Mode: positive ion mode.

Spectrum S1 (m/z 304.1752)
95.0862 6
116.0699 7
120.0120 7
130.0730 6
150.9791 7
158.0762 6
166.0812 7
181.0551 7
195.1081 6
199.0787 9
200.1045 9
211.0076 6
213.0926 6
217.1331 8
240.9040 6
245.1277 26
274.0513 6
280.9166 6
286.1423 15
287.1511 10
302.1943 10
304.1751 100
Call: Best ion formula, uncertain: C15H22N5O2+. This scan alone may not settle the call. Retention 2.2 min.

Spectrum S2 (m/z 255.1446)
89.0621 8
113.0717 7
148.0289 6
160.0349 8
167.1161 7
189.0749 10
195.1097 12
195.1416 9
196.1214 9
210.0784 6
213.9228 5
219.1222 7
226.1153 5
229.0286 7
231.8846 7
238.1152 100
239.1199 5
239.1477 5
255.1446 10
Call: The ion is C11H19N4O3+. This scan alone may not settle the call. Retention 1.6 min.

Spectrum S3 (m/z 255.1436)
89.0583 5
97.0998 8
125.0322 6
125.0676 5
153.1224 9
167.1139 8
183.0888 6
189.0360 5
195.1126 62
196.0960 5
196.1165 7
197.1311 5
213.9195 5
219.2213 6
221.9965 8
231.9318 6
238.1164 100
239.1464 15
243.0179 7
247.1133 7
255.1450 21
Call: Best ion formula, uncertain: C11H19N4O3+. This scan alone may not settle the call. Retention 1.8 min.

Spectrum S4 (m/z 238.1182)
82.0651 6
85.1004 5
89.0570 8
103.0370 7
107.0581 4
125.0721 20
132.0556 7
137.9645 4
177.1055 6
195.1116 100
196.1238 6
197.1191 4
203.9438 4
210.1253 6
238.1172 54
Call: Best ion formula, uncertain: C11H16N3O3+. Estimated probability 0.50. Retention 1.9 min.
Structure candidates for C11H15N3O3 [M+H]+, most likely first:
- O=C=NCCCCN1C(=O)C2CCCN2C1=O (in silico), p=0.10
- none of these, p=0.90
Fragment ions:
- 82.0651 = C5H8N+
- 85.1004 = C6H13+
- 132.0556 = C7H6N3+
- 195.1116 = C10H15N2O2+ (HNCO lost)
- 238.1172 = C11H16N3O3+ (precursor)

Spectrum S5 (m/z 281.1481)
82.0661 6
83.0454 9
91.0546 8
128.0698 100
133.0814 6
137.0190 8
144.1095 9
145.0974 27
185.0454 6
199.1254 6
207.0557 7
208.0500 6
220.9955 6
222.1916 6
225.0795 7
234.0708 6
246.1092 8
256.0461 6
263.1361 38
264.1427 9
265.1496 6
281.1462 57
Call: Neutral losses: H2O to 263.1361. Small ions: 91.0546 C7H7+. No formula scored well. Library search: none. Retention 2.0 min.

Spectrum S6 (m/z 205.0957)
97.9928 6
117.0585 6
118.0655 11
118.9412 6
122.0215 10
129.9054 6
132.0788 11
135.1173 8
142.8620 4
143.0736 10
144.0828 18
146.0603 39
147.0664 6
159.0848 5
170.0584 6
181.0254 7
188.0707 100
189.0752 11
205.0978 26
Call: Likely Tryptophan, NC(Cc1c[nH]c2ccccc12)C(=O)O (C11H12N2O2, [M+H]+). This scan alone may not settle the call. Estimated probability 0.79. Retention 2.1 min.
Structure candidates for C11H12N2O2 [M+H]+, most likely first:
- Tryptophan, NC(Cc1c[nH]c2ccccc12)C(=O)O, p=0.79
- none of these, p=0.21
Fragment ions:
- 118.0655 = C8H8N+ (C3H5NO2 lost)
- 146.0603 = C9H8NO+ (C2H5NO lost)
- 188.0707 = C11H10NO2+ (NH3 lost)
- 205.0978 = C11H13N2O2+ (precursor)

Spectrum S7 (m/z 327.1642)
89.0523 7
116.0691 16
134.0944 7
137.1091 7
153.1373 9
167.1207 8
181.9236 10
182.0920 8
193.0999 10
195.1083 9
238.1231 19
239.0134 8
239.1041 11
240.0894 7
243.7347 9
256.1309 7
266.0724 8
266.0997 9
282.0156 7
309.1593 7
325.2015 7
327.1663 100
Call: No formula scored well. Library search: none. Retention 2.1 min.

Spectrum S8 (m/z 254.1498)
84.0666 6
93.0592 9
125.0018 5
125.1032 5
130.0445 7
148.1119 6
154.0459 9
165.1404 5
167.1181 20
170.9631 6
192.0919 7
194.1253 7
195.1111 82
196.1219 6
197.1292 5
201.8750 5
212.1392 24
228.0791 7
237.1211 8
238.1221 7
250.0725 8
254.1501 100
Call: The ion is C12H20N3O3+. This scan alone may not settle the call. Retention 2.2 min.

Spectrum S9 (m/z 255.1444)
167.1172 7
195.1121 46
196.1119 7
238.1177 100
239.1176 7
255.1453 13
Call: Best ion formula, uncertain: C11H19N4O3+. This scan alone may not settle the call. Estimated probability 0.77. Retention 1.8 min.
Fragment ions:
- 167.1172 = C9H15N2O+ (C2H4N2O2 lost)
- 195.1121 = C10H15N2O2+ (CH4N2O lost)
- 238.1177 = C11H16N3O3+ (NH3 lost)
- 255.1453 = C11H19N4O3+ (precursor)

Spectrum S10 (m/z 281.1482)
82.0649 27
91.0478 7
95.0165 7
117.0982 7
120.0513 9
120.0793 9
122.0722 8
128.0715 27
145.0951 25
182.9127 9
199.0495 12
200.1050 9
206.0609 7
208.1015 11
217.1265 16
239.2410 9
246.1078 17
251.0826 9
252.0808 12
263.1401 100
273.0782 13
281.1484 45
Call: Best ion formula, uncertain: C14H21N2O4+. This scan alone may not settle the call. Retention 2.0 min.

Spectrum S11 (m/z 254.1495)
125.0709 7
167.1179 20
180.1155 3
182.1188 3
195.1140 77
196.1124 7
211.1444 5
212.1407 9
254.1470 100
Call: Small ions: 167.1179 C9H15N2O+, 125.0709 C6H9N2O+. No formula scored well. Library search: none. Retention 2.2 min.

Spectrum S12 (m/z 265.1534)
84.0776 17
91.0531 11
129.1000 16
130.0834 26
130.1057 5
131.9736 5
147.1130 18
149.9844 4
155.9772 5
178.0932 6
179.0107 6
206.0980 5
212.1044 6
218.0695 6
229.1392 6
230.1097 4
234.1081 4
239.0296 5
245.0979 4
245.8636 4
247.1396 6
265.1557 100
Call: Best ion formula, uncertain: C14H21N2O3+. Retention 2.2 min.

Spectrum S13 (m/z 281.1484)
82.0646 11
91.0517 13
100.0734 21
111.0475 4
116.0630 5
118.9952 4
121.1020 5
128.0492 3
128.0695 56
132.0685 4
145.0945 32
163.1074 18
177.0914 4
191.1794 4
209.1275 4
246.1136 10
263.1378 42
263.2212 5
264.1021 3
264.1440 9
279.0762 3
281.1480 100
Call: Likely formula C14H20N2O4 ([M+H]+, ion C14H21N2O4+). This scan alone may not settle the call. Estimated probability 0.72. Retention 2.0 min.
Structure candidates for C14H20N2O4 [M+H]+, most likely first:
- Val-Tyr, CC(C)C(N)C(=O)NC(Cc1ccc(O)cc1)C(=O)O, p=0.09
- 2-(5-aminopentanoylamino)-3-(4-hydroxyphenyl)propanoic acid, NCCCCC(=O)NC(Cc1ccc(O)cc1)C(=O)O, p=0.06
- Tyrosyl-Valine, CC(C)C(NC(=O)C(N)Cc1ccc(O)cc1)C(=O)O, p=0.04
- none of these, p=0.81
Fragment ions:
- 82.0646 = C5H8N+
- 128.0492 = C9H6N+
- 128.0695 = C6H10NO2+
- 163.1074 = C6H15N2O3+
- 177.0914 = C11H13O2+
- 209.1275 = C11H17N2O2+ (C3H4O2 lost)
- 263.1378 = C14H19N2O3+ (H2O lost)
- 281.1480 = C14H21N2O4+ (precursor)

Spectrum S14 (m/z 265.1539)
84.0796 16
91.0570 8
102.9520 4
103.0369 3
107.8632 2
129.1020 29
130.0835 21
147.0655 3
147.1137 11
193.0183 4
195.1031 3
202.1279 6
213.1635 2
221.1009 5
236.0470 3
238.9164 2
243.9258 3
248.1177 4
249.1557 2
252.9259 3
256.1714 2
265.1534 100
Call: Best ion formula, uncertain: C14H21N2O3+. This scan alone may not settle the call. Retention 2.2 min.

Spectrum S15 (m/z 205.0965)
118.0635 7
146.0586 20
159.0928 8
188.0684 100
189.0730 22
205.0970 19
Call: Best ion formula, uncertain: C11H13N2O2+. This scan alone may not settle the call. Retention 2.1 min.

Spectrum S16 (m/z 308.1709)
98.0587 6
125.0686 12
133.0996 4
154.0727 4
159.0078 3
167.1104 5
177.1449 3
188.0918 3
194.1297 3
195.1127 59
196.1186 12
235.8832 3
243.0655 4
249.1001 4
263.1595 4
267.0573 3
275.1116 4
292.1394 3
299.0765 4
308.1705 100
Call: Best ion formula, uncertain: C14H22N5O3+. This scan alone may not settle the call. Estimated probability 0.56. Retention 2.1 min.
Fragment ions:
- 154.0727 = C5H8N5O+
- 188.0918 = C9H10N5+
- 195.1127 = C10H15N2O2+
- 292.1394 = C13H18N5O3+ (CH4 lost)
- 308.1705 = C14H22N5O3+ (precursor)

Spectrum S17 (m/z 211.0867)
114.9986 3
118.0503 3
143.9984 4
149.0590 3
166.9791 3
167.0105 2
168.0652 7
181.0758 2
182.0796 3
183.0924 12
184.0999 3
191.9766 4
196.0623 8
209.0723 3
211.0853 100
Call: Likely formula C13H10N2O ([M+H]+, ion C13H11N2O+). Retention 2.2 min.

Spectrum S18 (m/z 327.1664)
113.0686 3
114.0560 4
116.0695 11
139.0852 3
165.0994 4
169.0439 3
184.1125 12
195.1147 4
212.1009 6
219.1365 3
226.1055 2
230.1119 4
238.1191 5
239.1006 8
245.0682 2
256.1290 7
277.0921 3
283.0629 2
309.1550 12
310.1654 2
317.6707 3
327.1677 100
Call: Best ion formula, uncertain: C14H23N4O5+. Retention 2.1 min.

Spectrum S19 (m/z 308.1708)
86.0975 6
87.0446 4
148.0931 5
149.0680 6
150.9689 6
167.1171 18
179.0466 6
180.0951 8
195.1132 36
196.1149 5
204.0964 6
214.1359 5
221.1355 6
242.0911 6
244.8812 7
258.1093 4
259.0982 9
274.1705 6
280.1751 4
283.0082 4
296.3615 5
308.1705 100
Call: Best ion formula, uncertain: C14H22N5O3+. This scan alone may not settle the call. Retention 2.1 min.

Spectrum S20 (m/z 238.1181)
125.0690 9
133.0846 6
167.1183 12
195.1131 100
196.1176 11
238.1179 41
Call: Best ion formula, uncertain: C11H16N3O3+. This ion alone may not settle the call. Estimated probability 0.88. Retention 1.9 min.
Fragment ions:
- 167.1183 = C9H15N2O+ (C2HNO2 lost)
- 195.1131 = C10H15N2O2+ (HNCO lost)
- 238.1179 = C11H16N3O3+ (precursor)

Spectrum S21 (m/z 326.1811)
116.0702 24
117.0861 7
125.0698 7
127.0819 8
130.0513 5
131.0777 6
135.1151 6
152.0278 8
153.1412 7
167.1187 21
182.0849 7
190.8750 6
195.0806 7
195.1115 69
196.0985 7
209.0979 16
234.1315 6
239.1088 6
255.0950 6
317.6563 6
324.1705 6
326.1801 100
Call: Small ions: 116.0702 C5H10NO2+. No formula scored well. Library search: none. Retention 2.1 min.

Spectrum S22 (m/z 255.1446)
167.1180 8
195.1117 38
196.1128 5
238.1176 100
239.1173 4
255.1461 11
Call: Likely formula C11H18N4O3 ([M+H]+, ion C11H19N4O3+). Estimated probability 0.76. Retention 1.8 min.
Structure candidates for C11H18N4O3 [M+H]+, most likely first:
- NC(=O)NCCCC1NC(=O)C2CCCN2C1=O (in silico), p=0.22
- none of these, p=0.78
Fragment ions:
- 167.1180 = C9H15N2O+ (C2H4N2O2 lost)
- 195.1117 = C10H15N2O2+ (CH4N2O lost)
- 238.1176 = C11H16N3O3+ (NH3 lost)
- 255.1461 = C11H19N4O3+ (precursor)

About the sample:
Species: Homo sapiens
Mass spectrometer: maXis impact HD
Material: stool (fecal swab)
Extract: 90% ethanol-water
Method: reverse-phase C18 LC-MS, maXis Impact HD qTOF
Dataset: American Gut Phase 1 - Metabolomics
Tags: human, stool, fecal, metabolome
Repository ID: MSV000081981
